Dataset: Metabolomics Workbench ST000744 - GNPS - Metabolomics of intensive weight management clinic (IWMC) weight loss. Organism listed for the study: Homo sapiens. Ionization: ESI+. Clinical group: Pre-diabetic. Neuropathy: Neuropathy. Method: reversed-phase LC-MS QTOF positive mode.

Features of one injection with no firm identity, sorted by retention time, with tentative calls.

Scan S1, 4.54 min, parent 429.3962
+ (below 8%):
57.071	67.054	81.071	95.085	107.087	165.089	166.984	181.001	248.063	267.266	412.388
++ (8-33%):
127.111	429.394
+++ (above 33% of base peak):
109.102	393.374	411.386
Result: Ion C26H53O4+, likely [M+H]+ of C26H52O4; structure open. Estimated probability 1.00.
Peak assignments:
429.394: C26H53O4+ precursor
393.374: C26H49O2+ (loss of 2 H2O)
267.266: C18H35O+ (loss of C8H18O3)
127.111: C8H15O+
109.102: C8H13+
67.054: C5H7+

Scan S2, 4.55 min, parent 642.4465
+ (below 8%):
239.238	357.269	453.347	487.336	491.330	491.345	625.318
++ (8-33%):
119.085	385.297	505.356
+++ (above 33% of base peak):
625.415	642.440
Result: Precursor loses NH3 to 625.415. Low-mass fragments fit 119.085 C9H11+.

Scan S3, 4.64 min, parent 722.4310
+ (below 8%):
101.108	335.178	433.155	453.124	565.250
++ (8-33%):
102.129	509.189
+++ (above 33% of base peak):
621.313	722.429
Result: Low-mass fragments fit 102.129 C6H16N+. Tentative formulas, best first: C35H64NO14+, score 0.09.

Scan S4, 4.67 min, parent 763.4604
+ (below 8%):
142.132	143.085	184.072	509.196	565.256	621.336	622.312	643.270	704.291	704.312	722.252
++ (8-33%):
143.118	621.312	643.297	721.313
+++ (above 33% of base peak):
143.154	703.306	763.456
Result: Low-mass fragments fit 143.154 C8H19N2+, 143.118 C7H15N2O+.

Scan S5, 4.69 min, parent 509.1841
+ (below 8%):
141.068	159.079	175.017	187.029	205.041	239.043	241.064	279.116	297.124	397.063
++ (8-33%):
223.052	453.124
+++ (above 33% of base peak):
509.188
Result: Reads as metal adduct ion. Estimated probability 0.66.

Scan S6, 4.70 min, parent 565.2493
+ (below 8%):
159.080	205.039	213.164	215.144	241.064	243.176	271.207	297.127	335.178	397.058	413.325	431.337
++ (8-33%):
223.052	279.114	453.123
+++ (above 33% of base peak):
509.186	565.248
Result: Ion formula probably C29H43O7P2+. Estimated probability 0.58.
Peak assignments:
565.248: C29H43O7P2+ precursor
509.186: C25H35O7P2+ (loss of C4H8)
453.123: C21H27O7P2+ (loss of C8H16)
397.058: C17H19O7P2+ (loss of C12H24)
271.207: C19H27O+
223.052: C11H12O3P+

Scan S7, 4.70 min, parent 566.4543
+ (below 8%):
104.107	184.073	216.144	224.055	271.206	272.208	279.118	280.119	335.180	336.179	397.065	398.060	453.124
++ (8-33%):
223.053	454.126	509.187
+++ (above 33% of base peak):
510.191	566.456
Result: Ion formula probably C30H65NO6P+.

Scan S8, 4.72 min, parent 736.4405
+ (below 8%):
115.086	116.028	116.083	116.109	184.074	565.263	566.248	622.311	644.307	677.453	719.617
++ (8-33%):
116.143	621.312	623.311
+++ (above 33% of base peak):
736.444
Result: Low-mass fragments fit 116.143 C7H18N+, 115.086 C5H11N2O+.
